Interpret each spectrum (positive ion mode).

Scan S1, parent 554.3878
86.0977  25%, 137.0254  11%, 137.0568  26% [C6H7N3O+•], 165.0518  9%, 181.0774  11%, 199.1783  84%, 200.1823  12%, 209.1285  10% [C11H17N2O2+],
227.1729  33%, 228.1768  10%, 229.1505  100%, 230.1537  22%, 244.1226  11% [C5H18N5O6+], 325.1002  12%
Assignment: Best ion formula, uncertain: C28H52N5O6+. It comes off at 4.1 min.

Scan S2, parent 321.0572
127.0538  10% [C10H7+], 157.0627  8%, 160.0507  16% [C10H8O2+•], 170.0326  12%, 175.0728  35%, 185.0567  14%, 188.0423  14%, 201.0517  36%,
203.0686  81% [C12H11O3+], 204.0725  17%, 231.0623  100% [C13H11O4+ (loss of C2H2O4)], 232.0669  17%, 233.0633  8%, 257.0422  39% [C14H9O5+ (loss of CH2O2 + H2O)]
Assignment: Tentatively alternarian acid, COc1cc(O)c(C(=O)O)c(-c2c(C)cc(C(=O)O)oc2=O)c1 (C15H12O8, [M+H]+). This scan alone may not settle the call. It comes off at 4.0 min.
Structure candidates for C15H12O8 [M+H]+, most likely first: alternarian acid, COc1cc(O)c(C(=O)O)c(-c2c(C)cc(C(=O)O)oc2=O)c1, p=50% | Alternatain B, COc1cc(O)c(C(=O)O)c(-c2cc(=O)oc(C(=O)O)c2C)c1, p=5% | COc1cc(O)cc(-c2c(C)cc(C(=O)O)oc2=O)c1C(=O)O, p=4% | other, p=41%

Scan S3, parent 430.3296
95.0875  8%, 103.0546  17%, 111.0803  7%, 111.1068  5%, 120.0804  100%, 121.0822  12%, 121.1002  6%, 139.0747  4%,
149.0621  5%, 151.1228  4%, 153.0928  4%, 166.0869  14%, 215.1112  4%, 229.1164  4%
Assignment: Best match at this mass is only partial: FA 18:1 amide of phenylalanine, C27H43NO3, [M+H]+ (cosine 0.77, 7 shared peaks). Low-mass fragments fit 121.1002 C9H13+, 120.0804 C8H10N+, 111.0803 C7H11O+, 103.0546 C8H7+. Often a marker: 120.0804 (phenylalanine immonium); isomers are possible. It comes off at 8.9 min.

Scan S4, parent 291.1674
77.0419  3%, 95.0487  4%, 106.0644  25% [C7H8N+], 107.0730  19% [C7H9N+•], 120.0806  5% [C8H10N+], 135.0857  2%, 145.0632  4%, 148.0781  4%,
164.0726  3%, 166.0846  100% [C9H12NO2+], 167.0880  10%, 173.0983  3%, 227.1184  3%, 274.1030  3%
Assignment: Best ion formula, uncertain: C16H23N2O3+. It comes off at 4.4 min.
Structure candidates for C16H22N2O3 [M+H]+, most likely first: 3-[N-(cyclohexylcarbamoyl)anilino]propanoic acid, O=C(O)CCN(C(=O)NC1CCCCC1)c1ccccc1, p=7% | 3-[N-(cyclopentylmethylcarbamoyl)anilino]propanoic acid, O=C(O)CCN(C(=O)NCC1CCCC1)c1ccccc1, p=4% | other, p=89%

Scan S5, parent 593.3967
185.0794  15% [C9H13O4+], 195.0600  21%, 213.0747  68% [C10H13O5+], 269.1392  9%, 291.1452  8%, 305.1754  8%, 310.3031  10%, 323.1432  8%,
479.2743  12%, 481.2726  14% [C24H42NaO8+], 533.3783  30% [C30H54NaO6+ (loss of C2H4O2)], 534.3851  11%, 591.3843  36%, 593.3979  100% [precursor]
Assignment: Tentatively tris(2-ethylhexyl) 2-acetyloxypropane-1,2,3-tricarboxylate, CCCCC(CC)COC(=O)CC(CC(=O)OCC(CC)CCCC)(OC(C)=O)C(=O)OCC(CC)CCCC (C32H58O8, [M+Na]+). This scan alone may not settle the call. It comes off at 10.1 min.
Structure candidates for C32H58O8 [M+Na]+, most likely first: tris(2-ethylhexyl) 2-acetyloxypropane-1,2,3-tricarboxylate, CCCCC(CC)COC(=O)CC(CC(=O)OCC(CC)CCCC)(OC(C)=O)C(=O)OCC(CC)CCCC, p=52% | CC(=O)OC(CC(=O)OCCCCCC(C)C)(CC(=O)OCCCCCC(C)C)C(=O)OCCCCCC(C)C, p=5% | other, p=43%

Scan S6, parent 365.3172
143.0832  26%, 155.0858  39% [C12H11+], 169.1008  64% [C13H13+], 170.1091  70% [C13H14+•], 182.1078  26% [C14H14+•], 183.1142  39%, 184.1212  49%, 196.1235  58% [C15H16+•],
197.1278  32%, 210.1407  26%, 211.1463  100% [C16H19+], 237.1621  60% [C18H21+], 252.1825  26%, 283.2408  43% [C21H31+ (loss of C6H10)]
Assignment: Best ion formula, uncertain: C27H41+. It comes off at 6.9 min.
Structure candidates, most likely first: Cc1cc2c(c3c1C(C(C)CCCC(C)C)CC3)CCC1CC(O)CCC21C as [M+H-H2O]+, p=9% | Cc1c2c(cc3c1CCC1(C)C3CCC1C(C)CCCC(C)C)C=CCC2 as [M+H]+, p=5% | other, p=86%

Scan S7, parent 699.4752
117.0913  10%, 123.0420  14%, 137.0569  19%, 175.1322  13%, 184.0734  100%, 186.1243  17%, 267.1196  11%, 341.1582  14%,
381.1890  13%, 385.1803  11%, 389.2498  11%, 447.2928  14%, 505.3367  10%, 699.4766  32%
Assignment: Low-mass fragments fit 117.0913 C6H13O2+. It comes off at 9.1 min.

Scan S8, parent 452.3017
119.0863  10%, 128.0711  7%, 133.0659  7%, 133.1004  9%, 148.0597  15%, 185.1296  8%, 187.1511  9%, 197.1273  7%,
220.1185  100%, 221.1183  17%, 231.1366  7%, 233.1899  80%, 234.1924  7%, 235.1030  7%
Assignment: Low-mass fragments fit 133.1004 C10H13+. It comes off at 5.5 min.

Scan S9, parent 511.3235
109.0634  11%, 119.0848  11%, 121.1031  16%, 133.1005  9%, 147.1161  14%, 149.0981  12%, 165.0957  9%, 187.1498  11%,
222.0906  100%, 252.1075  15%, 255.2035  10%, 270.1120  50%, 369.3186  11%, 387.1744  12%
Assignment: Low-mass fragments fit 147.1161 C11H15+, 133.1005 C10H13+, 119.0848 C9H11+. It comes off at 5.4 min.

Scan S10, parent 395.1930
107.0485  34% [C7H7O+], 152.0707  11% [C8H10NO2+], 212.1044  8% [C14H14NO+], 226.1193  18% [C12H18O4+•], 229.1313  99% [C14H17N2O+], 230.1359  18%, 257.1057  9%, 261.1572  9% [C15H21N2O2+],
271.1401  15%, 272.1273  85% [C16H18NO3+], 273.1288  29%, 289.1524  100% [C16H21N2O3+], 290.1569  18%, 299.0561  20%
Assignment: C23H27N2O4+; most likely C23H26N2O4 as [M+H]+. No structure assigned. It comes off at 4.9 min.

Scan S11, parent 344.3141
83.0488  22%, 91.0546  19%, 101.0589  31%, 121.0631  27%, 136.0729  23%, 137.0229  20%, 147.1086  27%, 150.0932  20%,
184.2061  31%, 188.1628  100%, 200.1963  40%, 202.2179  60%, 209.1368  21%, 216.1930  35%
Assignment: Low-mass fragments fit 91.0546 C7H7+. Often a marker: 91.0546 (benzyl or tropylium); isomers are possible. It comes off at 4.3 min.

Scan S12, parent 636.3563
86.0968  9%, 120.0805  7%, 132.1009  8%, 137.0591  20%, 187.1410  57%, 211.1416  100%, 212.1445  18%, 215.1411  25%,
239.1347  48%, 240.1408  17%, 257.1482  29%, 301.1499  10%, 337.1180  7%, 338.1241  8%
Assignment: Low-mass fragments fit 120.0805 C8H10N+, 86.0968 C5H12N+. It comes off at 4.6 min.

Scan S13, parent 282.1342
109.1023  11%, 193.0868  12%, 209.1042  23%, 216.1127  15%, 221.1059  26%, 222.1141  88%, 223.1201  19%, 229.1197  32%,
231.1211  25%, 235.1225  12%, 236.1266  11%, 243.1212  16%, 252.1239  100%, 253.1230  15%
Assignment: Losses from the precursor: CH2O to 252.1239, C2H4O2 to 222.1141. It comes off at 8.3 min.

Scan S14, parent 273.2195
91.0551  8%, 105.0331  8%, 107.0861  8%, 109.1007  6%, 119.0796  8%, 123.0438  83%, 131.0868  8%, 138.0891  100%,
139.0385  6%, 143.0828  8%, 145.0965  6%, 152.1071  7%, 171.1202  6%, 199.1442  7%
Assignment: Low-mass fragments fit 109.1007 C8H13+. It comes off at 4.5 min.

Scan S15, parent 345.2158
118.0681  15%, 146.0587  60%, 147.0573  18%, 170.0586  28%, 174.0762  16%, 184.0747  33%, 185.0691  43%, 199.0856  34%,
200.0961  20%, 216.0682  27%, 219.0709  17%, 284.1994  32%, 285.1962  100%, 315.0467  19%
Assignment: Losses from the precursor: C2H4O2 to 285.1962. It comes off at 5.6 min.

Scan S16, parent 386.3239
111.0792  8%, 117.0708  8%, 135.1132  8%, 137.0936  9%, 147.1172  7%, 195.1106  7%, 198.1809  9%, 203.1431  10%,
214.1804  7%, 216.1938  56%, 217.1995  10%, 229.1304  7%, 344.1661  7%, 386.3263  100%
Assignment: Best ion formula, uncertain: C22H44NO4+. It comes off at 4.8 min.

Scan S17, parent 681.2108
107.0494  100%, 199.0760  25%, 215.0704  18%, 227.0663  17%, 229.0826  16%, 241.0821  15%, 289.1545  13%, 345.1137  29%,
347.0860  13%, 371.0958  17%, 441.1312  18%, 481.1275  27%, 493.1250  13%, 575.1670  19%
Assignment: Low-mass fragments fit 107.0494 C7H7O+. It comes off at 4.9 min.

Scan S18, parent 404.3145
95.0832  6%, 103.0561  18%, 107.0490  7% [C7H7O+], 107.0863  8%, 109.0639  10% [C7H9O+], 120.0812  100% [C8H10N+], 121.0805  8%, 121.1015  6% [C9H13+],
125.0222  6% [C6H5O3+], 166.0828  15%, 171.0688  7%, 179.0677  6%, 244.1290  6%, 387.2571  7%
Assignment: Tentatively Phe-C16:0, CCCCCCCCCCCCCCCC(=O)NC(Cc1ccccc1)C(=O)O or a related isomer (C25H41NO3, [M+H]+). Likely class: Carboxylic acids and derivatives. It comes off at 8.7 min.
Structure candidates for C25H41NO3 [M+H]+, most likely first: Phe-C16:0, CCCCCCCCCCCCCCCC(=O)NC(Cc1ccccc1)C(=O)O, p=52% | other, p=48%

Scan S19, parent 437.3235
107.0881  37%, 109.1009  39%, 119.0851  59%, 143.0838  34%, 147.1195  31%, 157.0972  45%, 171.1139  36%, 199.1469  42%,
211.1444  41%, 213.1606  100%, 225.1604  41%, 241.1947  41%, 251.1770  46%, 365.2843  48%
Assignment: Low-mass fragments fit 119.0851 C9H11+, 109.1009 C8H13+. It comes off at 5.0 min.

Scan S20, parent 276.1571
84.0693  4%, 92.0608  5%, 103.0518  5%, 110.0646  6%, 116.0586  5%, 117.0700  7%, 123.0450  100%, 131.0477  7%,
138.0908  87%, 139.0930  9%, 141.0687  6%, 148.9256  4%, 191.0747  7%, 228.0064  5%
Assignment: Low-mass fragments fit 141.0687 C11H9+. It comes off at 4.5 min.

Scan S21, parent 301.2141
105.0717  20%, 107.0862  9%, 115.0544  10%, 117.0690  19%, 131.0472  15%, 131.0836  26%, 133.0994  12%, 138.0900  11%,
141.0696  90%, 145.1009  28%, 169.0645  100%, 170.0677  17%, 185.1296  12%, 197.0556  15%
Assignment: Low-mass fragments fit 145.1009 C11H13+, 141.0696 C11H9+, 117.0690 C9H9+. It comes off at 5.4 min.

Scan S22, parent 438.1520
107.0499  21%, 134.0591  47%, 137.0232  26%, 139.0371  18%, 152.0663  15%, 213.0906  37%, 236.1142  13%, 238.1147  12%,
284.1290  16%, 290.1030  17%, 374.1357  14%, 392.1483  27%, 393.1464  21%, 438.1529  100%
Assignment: Formula candidates: C16H28N3O9S+, score 0.30. Losses from the precursor: CH2O2 to 392.1483, CH2O2 + H2O to 374.1357. It comes off at 4.0 min.

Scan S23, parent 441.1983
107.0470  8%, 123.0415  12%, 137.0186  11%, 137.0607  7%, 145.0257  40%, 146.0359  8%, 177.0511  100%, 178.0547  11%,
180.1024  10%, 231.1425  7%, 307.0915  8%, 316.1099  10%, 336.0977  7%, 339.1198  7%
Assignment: Unknown. It comes off at 4.4 min.

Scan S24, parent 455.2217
121.0626  37% [C6H10NaO+], 123.0407  100% [C5H8NaO2+], 123.0803  28% [C8H11O+], 137.0568  66% [C6H10NaO2+], 137.0959  47% [C9H13O+], 179.0636  29%, 181.0845  59% [C10H13O3+], 193.0835  47% [C9H14NaO3+],
195.0978  36% [C9H16NaO3+], 209.0784  61%, 223.0918  50% [C10H16NaO4+], 237.1103  28% [C13H17O4+], 251.1265  45% [C14H19O4+], 325.1605  39%
Assignment: Best ion formula, uncertain: C21H36NaO9+. The call may need more than this one scan. It comes off at 10.1 min.

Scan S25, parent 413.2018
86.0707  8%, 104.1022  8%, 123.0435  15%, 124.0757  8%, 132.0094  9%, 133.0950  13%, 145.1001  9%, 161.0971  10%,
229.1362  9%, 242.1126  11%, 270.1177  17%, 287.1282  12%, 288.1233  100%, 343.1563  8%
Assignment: Low-mass fragments fit 145.1001 C11H13+, 124.0757 C7H10NO+. It comes off at 4.6 min.

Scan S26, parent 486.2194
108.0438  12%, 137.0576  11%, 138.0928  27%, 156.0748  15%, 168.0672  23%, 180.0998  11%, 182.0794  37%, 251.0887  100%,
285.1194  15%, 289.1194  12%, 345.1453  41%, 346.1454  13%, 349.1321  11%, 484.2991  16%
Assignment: Unknown. It comes off at 4.1 min.

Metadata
Organisms in the study include: Homo sapiens, Bacteria
Mass spectrometer: Orbitrap Fusion
Preparation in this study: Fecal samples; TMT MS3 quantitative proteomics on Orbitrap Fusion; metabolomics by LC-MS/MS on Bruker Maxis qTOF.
Study design: Fecal samples from patients with ulcerative colitis of varying endoscopic severity were profiled by metabolomics and TMT metaproteomics. The design compares severity groups (UC 1 to 5) based on clinical endoscopic scores.
Project: UC Severity Multiomics MSV000082094
